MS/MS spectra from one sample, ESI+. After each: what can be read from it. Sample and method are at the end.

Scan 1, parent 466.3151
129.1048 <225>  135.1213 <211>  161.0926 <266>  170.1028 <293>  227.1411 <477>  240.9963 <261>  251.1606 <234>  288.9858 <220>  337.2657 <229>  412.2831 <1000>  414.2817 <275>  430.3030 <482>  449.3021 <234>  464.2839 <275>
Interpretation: Ion formula C26H44NO6+; adduct and structure open. A better scan would help confirm this. Much of the strong signal is not assigned to this ion. Elutes at 4.9 min.

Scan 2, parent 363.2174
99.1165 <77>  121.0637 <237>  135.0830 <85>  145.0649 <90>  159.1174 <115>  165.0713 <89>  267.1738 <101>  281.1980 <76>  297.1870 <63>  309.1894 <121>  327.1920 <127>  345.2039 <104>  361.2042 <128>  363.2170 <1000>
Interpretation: Ion formula C21H31O5+; adduct and structure open. Elutes at 4.5 min.

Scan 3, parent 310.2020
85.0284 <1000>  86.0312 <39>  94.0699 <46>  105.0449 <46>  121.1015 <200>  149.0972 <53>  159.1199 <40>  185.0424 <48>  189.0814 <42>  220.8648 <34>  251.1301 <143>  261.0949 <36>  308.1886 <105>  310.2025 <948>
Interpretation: Ion formula C17H28NO4+; adduct and structure open. A better scan would help confirm this. (p = 0.94). Elutes at 4.3 min.
Assigned peaks: 85.0284 C4H5O2+ | 121.1015 C9H13+ | 310.2025 C17H28NO4+ (precursor)

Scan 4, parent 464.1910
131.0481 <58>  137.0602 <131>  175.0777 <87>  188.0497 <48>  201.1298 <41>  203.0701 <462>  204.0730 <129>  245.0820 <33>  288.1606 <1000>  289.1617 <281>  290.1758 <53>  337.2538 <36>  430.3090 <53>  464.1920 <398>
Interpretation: Ion formula C23H30NO9+; adduct and structure open. Elutes at 4.3 min.

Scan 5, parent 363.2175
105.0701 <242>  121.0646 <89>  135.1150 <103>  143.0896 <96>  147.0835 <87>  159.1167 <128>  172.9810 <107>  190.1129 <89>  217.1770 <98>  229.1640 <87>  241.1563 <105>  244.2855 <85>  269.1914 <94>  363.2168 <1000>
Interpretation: Tentative composition C21H31O5+. A better scan would help confirm this. Elutes at 4.4 min.

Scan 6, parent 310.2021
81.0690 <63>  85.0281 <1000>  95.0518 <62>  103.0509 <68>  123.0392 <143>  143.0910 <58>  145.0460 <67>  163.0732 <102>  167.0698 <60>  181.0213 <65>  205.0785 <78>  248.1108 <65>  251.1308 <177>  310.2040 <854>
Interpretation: By mass alone: 85.0281 C4H5O2+. No formula scored well. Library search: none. Elutes at 4.5 min.

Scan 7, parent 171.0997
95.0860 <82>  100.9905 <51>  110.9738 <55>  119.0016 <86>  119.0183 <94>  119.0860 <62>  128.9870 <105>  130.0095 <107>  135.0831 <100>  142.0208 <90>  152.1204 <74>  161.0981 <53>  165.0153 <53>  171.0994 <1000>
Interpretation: No formula scored well. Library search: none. Elutes at 4.3 min.

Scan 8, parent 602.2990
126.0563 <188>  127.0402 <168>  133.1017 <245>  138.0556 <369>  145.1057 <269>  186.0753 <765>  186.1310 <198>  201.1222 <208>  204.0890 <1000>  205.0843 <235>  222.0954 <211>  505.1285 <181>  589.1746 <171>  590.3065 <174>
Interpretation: By mass alone: 133.1017 C10H13+. No formula scored well. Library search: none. Elutes at 4.2 min.

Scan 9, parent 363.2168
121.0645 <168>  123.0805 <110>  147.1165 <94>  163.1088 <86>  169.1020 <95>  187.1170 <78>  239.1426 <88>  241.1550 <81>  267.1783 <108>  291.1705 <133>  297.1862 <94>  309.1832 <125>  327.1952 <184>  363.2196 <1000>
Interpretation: Mass differences fit 2 H2O to 327.1952. By mass alone: 147.1165 C11H15+, 123.0805 C8H11O+, 121.0645 C8H9O+. No formula scored well. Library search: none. Elutes at 4.4 min.

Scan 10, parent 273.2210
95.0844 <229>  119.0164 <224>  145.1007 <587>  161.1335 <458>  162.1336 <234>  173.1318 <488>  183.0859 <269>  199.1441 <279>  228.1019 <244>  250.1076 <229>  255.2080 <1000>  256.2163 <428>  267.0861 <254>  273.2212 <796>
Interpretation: Tentative composition C19H29O+. Much of the strong signal is not assigned to this ion. Elutes at 4.7 min.

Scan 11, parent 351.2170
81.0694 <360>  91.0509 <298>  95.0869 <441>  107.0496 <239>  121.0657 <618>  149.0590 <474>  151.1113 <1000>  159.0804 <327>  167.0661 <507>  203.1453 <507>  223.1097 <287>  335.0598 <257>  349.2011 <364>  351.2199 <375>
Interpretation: Ion formula C20H31O5+; adduct and structure open. Much of the strong signal is not assigned to this ion. Elutes at 4.9 min.

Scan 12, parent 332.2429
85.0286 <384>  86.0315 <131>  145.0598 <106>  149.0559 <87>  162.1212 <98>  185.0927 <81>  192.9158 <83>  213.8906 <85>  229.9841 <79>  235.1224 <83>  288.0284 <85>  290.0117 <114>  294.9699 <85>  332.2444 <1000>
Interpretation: Ion formula C17H34NO5+; adduct and structure open. A better scan would help confirm this. Elutes at 4.6 min.

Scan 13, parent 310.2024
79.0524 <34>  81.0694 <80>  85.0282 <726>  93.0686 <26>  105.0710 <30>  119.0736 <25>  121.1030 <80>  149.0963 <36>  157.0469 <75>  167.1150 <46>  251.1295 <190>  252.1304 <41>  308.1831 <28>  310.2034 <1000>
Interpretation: Mass differences fit C3H9N to 251.1295. By mass alone: 149.0963 C10H13O+, 85.0282 C4H5O2+, 81.0694 C6H9+. Formula candidates: C17H28NO4+ (score 0.18, explains 35%). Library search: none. Elutes at 4.2 min.

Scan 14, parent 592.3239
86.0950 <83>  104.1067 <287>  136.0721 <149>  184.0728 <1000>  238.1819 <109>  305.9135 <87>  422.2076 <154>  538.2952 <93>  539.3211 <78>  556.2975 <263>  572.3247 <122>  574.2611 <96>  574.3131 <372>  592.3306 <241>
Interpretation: Tentative composition C28H51NO10P+. (p = 0.58). Elutes at 4.9 min.
Chance of each structure for C28H50NO10P [M+H]+: 2-(prostaglandin H2)-glycero-3-phosphocholine, CCCCCC(O)C=CC1C2CC(OO2)C1CC=CCCCC(=O)OC(CO)COP(=O)([O-])OCC[N+](C)(C)C (39%) | 2-(prostaglandin E2)-glycero-3-phosphocholine, CCCCCC(O)C=CC1C(O)CC(=O)C1CC=CCCCC(=O)OC(CO)COP(=O)([O-])OCC[N+](C)(C)C (13%) | none of these (48%)
Assigned peaks: 104.1067 C5H14NO+ | 574.3131 C28H49NO9P+ (loss of H2O) | 592.3306 C28H51NO10P+ (precursor)

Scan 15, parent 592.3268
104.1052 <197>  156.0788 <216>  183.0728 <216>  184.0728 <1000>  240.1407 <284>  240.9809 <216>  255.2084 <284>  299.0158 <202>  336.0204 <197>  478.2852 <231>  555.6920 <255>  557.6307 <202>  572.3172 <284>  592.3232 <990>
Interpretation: Tentative composition C28H51NO10P+. A better scan would help confirm this. Elutes at 4.6 min.

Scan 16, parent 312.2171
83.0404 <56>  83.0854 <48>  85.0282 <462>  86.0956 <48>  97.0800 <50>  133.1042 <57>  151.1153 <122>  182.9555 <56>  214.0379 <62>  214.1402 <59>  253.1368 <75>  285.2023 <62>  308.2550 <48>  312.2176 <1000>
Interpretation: Ion formula C17H30NO4+; adduct and structure open. Elutes at 4.6 min.

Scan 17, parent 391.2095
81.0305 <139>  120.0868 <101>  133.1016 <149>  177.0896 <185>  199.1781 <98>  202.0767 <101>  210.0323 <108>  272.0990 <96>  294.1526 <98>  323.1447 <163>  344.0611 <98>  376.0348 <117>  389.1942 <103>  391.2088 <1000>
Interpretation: Tentative composition C20H32NaO6+. Elutes at 4.8 min.

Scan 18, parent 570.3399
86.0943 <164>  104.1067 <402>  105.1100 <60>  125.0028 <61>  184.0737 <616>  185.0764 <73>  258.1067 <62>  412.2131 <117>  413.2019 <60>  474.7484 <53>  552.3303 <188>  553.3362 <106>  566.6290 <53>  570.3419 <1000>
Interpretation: A weak lead: LPC 18:1;O3, C26H52NO10P, [M+H]+. A better scan would help confirm this. (p = 0.89). Elutes at 4.4 min.
Assigned peaks: 104.1067 C5H14NO+ | 552.3303 C26H51NO9P+ (loss of H2O) | 570.3419 C26H53NO10P+ (precursor)

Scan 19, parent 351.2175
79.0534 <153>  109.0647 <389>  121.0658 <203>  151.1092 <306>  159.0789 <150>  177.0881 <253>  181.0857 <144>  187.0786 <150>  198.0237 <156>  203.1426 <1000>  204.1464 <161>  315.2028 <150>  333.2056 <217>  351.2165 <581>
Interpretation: Tentative composition C20H31O5+. Elutes at 4.8 min.

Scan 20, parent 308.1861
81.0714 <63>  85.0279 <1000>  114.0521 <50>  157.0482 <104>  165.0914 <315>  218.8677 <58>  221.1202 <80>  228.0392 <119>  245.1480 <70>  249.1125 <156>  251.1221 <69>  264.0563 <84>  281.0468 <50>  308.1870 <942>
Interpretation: Tentative composition C17H26NO4+. (p = 0.87). Elutes at 4.2 min.
Assigned peaks: 85.0279 C4H5O2+ | 165.0914 C10H13O2+ | 249.1125 C14H17O4+ (loss of C3H9N) | 308.1870 C17H26NO4+ (precursor)

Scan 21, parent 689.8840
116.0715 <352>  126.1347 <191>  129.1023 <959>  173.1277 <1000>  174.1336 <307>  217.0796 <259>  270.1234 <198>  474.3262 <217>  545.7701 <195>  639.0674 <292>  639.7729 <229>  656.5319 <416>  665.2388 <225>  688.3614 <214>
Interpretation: By mass alone: 129.1023 C6H13N2O+. No formula scored well. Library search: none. Elutes at 4.6 min.

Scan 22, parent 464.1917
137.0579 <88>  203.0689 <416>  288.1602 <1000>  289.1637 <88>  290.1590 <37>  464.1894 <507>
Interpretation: Tentative composition C23H30NO9+. A better scan would help confirm this. (p = 0.76). Elutes at 4.4 min.
Chance of each structure for C23H29NO9 [M+H]+: CN1CCC23c4c5ccc(O)c4OC2C(OC2OC(C(=O)O)C(O)C(O)C2O)CCC3C1C5 (10%) | none of these (90%)
Assigned peaks: 288.1602 C17H22NO3+ | 464.1894 C23H30NO9+ (precursor)

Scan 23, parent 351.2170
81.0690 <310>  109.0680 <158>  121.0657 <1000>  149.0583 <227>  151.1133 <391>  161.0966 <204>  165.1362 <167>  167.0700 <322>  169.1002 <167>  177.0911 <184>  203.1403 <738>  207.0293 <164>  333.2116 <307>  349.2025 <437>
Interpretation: Ion formula C20H31O5+; adduct and structure open. Much of the strong signal is not assigned to this ion. Elutes at 4.8 min.

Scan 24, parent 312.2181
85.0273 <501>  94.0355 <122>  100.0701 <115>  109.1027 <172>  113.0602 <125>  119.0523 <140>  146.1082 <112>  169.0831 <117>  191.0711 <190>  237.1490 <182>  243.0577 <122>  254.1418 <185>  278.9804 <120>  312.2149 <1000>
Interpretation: By mass alone: 113.0602 C6H9O2+. No formula scored well. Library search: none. Elutes at 4.6 min.

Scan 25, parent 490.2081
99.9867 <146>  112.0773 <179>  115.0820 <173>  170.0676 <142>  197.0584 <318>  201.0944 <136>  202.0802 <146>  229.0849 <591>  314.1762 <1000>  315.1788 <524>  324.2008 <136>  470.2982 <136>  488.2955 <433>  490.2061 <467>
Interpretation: Tentative composition C25H32NO9+. Elutes at 4.9 min.

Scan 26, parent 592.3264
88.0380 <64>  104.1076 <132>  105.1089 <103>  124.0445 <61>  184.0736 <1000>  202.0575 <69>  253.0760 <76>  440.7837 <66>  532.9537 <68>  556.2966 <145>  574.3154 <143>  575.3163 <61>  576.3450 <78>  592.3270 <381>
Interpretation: C28H51NO10P+; most likely C28H50NO10P as [M+H]+. No structure assigned. A better scan would help confirm this. (p = 0.74). Elutes at 4.9 min.
Chance of each structure for C28H50NO10P [M+H]+: 2-(prostaglandin H2)-glycero-3-phosphocholine, CCCCCC(O)C=CC1C2CC(OO2)C1CC=CCCCC(=O)OC(CO)COP(=O)([O-])OCC[N+](C)(C)C (27%) | 2-(prostaglandin E2)-glycero-3-phosphocholine, CCCCCC(O)C=CC1C(O)CC(=O)C1CC=CCCCC(=O)OC(CO)COP(=O)([O-])OCC[N+](C)(C)C (25%) | none of these (48%)
Assigned peaks: 104.1076 C5H14NO+ | 574.3154 C28H49NO9P+ (loss of H2O) | 592.3270 C28H51NO10P+ (precursor)

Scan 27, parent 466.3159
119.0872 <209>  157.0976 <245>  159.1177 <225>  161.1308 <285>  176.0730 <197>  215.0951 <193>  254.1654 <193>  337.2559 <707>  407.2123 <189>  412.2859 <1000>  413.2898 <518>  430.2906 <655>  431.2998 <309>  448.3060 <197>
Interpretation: Ion formula C26H44NO6+; adduct and structure open. Elutes at 4.9 min.

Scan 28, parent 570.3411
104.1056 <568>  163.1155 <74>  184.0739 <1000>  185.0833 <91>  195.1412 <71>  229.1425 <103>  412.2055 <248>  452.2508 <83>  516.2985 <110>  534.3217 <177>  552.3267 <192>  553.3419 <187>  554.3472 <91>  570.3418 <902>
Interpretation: Ion formula C26H53NO10P+; adduct and structure open. A better scan would help confirm this. Elutes at 4.4 min.

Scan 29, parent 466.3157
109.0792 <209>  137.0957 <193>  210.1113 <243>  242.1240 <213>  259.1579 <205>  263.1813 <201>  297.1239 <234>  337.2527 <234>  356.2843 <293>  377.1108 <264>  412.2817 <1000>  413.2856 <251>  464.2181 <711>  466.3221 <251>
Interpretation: Tentative composition C26H44NO6+. A better scan would help confirm this. Much of the strong signal is not assigned to this ion. Elutes at 4.7 min.

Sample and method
Species: Homo sapiens
Mass spectrometer: maXis 4G
Preparation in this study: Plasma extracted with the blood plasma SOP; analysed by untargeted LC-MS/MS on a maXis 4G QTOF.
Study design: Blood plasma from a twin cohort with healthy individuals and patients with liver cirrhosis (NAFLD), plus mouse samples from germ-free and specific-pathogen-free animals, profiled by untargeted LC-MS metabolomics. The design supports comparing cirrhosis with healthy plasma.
Material: blood plasma
Clinical group: healthy
Dataset: Nobel twin study blood plasma
Tags: blood, serum, twins, NAFLD, Cirrhosis
MassIVE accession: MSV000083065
